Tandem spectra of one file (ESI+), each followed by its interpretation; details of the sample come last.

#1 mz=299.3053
57.0703 (4, C4H9+), 71.0858 (4, C5H11+), 72.0810 (56, C4H10N+), 81.0701 (3), 85.1011 (3), 89.1072 (4), 95.0853 (5, C7H11+), 109.1012 (2), 211.2053 (7, C14H27O+ (C4H12N2 lost)), 228.2323 (2), 281.2668 (4), 282.2789 (100, C18H36NO+ (NH3 lost)), 299.3054 (56, C18H39N2O+ precursor)
What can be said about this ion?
C18H39N2O+; most likely C18H38N2O as [M+H]+. No structure assigned. Likely class: Fatty Acyls. Confidence 1.00. Observed at 337 s.
Candidates for C18H38N2O [M+H]+, with the chance of each: N-(4-aminobutyl)tetradecanamide, CCCCCCCCCCCCCC(=O)NCCCCN: 30%; other: 70%

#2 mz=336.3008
55.0547 (2), 60.0560 (6), 69.0702 (10, C5H9+), 73.0650 (8, C4H9O+), 81.0701 (39, C6H9+), 90.0914 (8, C4H12NO+), 95.0855 (10, C7H11+), 132.1131 (100, C5H14N3O+), 137.1324 (4), 336.3009 (55, C20H38N3O+ precursor)
Annotation?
Ion formula probably C20H38N3O+. Confidence 0.79. Observed at 359 s.

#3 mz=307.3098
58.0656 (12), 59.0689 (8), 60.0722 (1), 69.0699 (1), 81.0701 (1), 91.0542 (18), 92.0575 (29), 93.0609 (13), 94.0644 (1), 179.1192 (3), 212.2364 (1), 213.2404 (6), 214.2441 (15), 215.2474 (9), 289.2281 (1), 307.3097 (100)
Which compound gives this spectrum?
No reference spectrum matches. No confident formula. Small ions: 91.0542 C7H7+, 58.0656 C3H8N+. Observed at 374 s.

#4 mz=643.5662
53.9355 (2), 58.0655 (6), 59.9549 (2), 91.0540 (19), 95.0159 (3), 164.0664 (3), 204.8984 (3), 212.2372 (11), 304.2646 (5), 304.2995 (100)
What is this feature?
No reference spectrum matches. No confident formula. Small ions: 91.0540 C7H7+, 58.0655 C3H8N+. Observed at 375 s.

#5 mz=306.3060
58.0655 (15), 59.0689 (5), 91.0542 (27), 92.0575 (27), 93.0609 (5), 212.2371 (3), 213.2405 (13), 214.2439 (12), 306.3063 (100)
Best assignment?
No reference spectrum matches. No confident formula. Small ions: 91.0542 C7H7+, 58.0655 C3H8N+. Observed at 376 s.

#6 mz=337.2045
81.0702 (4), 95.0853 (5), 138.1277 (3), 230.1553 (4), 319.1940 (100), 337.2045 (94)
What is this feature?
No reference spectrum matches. Formula candidates: C16H33O5S+, score 0.38; C17H29N4OS+, score 0.34. Mass differences fit H2O to 319.1940. Small ions: 95.0853 C7H11+. Observed at 398 s.

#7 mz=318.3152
58.0655 (20, C3H8N+), 91.0541 (56, C7H7+), 214.0321 (1), 226.2528 (26, C15H32N+ (C7H8 lost)), 262.2527 (3, C18H32N+ (C4H8 lost)), 318.3152 (100, C22H40N+ precursor)
Which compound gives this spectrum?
[M]+ of C22H40N; probably Benzalkonium, CCCCCCCCCCCCC[N+](C)(C)Cc1ccccc1 or a near isomer. Likely class: Benzene and substituted derivatives. Confidence 0.79. Observed at 402 s.
Candidates for C22H40N [M]+, with the chance of each: Benzalkonium, CCCCCCCCCCCCC[N+](C)(C)Cc1ccccc1: 79%; other: 21%

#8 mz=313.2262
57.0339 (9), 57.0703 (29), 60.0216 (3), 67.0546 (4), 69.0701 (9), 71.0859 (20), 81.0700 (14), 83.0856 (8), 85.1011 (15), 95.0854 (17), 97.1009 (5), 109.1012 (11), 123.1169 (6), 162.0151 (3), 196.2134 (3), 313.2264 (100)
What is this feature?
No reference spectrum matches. Formula candidates: C20H29N2O+, score 0.44. Small ions: 123.1169 C9H15+, 109.1012 C8H13+, 97.1009 C7H13+, 95.0854 C7H11+, 85.1011 C6H13+, 83.0856 C6H11+, 81.0700 C6H9+, 71.0859 C5H11+, 69.0701 C5H9+, 67.0546 C5H7+, 57.0703 C4H9+, 57.0339 C3H5O+. Observed at 405 s.

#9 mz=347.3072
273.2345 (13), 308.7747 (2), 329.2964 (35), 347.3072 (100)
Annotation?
Tentatively didecylphosphinic acid, CCCCCCCCCCP(=O)(O)CCCCCCCCCC or a related isomer (C20H43O2P, [M+H]+). Confidence 0.66. Observed at 407 s.
Candidates for C20H43O2P [M+H]+, with the chance of each: didecylphosphinic acid, CCCCCCCCCCP(=O)(O)CCCCCCCCCC: 66%; 8-dihexylphosphoryloctan-1-ol, CCCCCCP(=O)(CCCCCC)CCCCCCCCO: 9%; other: 25%

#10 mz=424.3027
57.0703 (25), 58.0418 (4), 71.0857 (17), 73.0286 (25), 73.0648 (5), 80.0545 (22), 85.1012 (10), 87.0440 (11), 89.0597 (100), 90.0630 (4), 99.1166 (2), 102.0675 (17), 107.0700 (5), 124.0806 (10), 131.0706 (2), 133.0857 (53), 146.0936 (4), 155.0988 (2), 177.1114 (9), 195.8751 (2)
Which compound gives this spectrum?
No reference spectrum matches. No confident formula. Small ions: 133.0857 C6H13O3+, 89.0597 C4H9O2+, 87.0440 C4H7O2+, 85.1012 C6H13+, 73.0286 C3H5O2+, 71.0857 C5H11+, 57.0703 C4H9+. Observed at 418 s.

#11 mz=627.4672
57.0703 (25, C4H9+), 71.0858 (26, C5H11+), 73.0651 (7, C4H9O+), 85.1012 (20, C6H13+), 87.0440 (7, C4H7O2+), 89.0596 (100, C4H9O2+), 97.1011 (4), 99.1165 (2), 107.0703 (3), 111.1165 (3), 117.0909 (8, C6H13O2+), 131.0706 (3), 133.0858 (43, C6H13O3+), 169.1955 (2), 175.0967 (2), 177.1120 (8, C8H17O4+), 342.9356 (2)
What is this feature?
Tentatively CCCCCCCCCCCCOCCOCCOCCOCCOCCOCCOCCOCCOCCOCCO or a related isomer (C32H66O11, [M+H]+). Likely class: Organooxygen compounds. Confidence 0.54. Observed at 424 s.
Candidates for C32H66O11 [M+H]+, with the chance of each: CCCCCCCCCCCCOCCOCCOCCOCCOCCOCCOCCOCCOCCOCCO: 54%; other: 46%

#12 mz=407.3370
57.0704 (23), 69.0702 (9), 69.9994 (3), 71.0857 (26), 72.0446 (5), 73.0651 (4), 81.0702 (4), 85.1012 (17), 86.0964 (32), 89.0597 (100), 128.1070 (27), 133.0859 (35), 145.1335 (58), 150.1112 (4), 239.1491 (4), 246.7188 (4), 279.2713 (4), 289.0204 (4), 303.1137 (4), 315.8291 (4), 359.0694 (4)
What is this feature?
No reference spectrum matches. No confident formula. Small ions: 145.1335 C7H17N2O+, 133.0859 C6H13O3+, 128.1070 C7H14NO+, 89.0597 C4H9O2+, 86.0964 C5H12N+, 85.1012 C6H13+, 72.0446 C3H6NO+, 71.0857 C5H11+, 69.0702 C5H9+, 57.0704 C4H9+. Observed at 431 s.

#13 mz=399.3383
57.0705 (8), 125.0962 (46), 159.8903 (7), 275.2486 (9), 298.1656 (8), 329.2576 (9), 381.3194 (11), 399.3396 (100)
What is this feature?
Ion formula probably C24H48O2P+. This ion alone may not settle the call. Observed at 437 s.

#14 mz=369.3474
72.0446 (4, C3H6NO+), 72.0810 (20, C4H10N+), 113.1073 (4, C6H13N2+), 114.0913 (100, C6H12NO+), 131.1178 (93, C6H15N2O+), 310.3105 (14, C20H40NO+ (C2H5NO lost)), 327.3369 (5, C20H43N2O+ (C2H2O lost)), 369.3476 (22, C22H45N2O2+ precursor)
Which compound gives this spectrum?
Tentatively CCCCCCCCCCCCCCCC(=O)NCCCCNC(C)=O or a related isomer (C22H44N2O2, [M+H]+). The candidate was generated in silico. Likely class: Carboximidic acids and derivatives. Confidence 0.79. Observed at 439 s.
Candidates for C22H44N2O2 [M+H]+, with the chance of each: CCCCCCCCCCCCCCCC(=O)NCCCCNC(C)=O (in silico): 79%; other: 21%

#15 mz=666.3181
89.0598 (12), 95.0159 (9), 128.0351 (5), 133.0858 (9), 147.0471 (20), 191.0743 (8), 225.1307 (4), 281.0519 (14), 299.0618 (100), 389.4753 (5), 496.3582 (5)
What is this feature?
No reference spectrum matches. No confident formula. Small ions: 133.0858 C6H13O3+, 89.0598 C4H9O2+. Observed at 440 s.

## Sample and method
Source given for the study: environmental samples
Instrument: Q Exactive
Preparation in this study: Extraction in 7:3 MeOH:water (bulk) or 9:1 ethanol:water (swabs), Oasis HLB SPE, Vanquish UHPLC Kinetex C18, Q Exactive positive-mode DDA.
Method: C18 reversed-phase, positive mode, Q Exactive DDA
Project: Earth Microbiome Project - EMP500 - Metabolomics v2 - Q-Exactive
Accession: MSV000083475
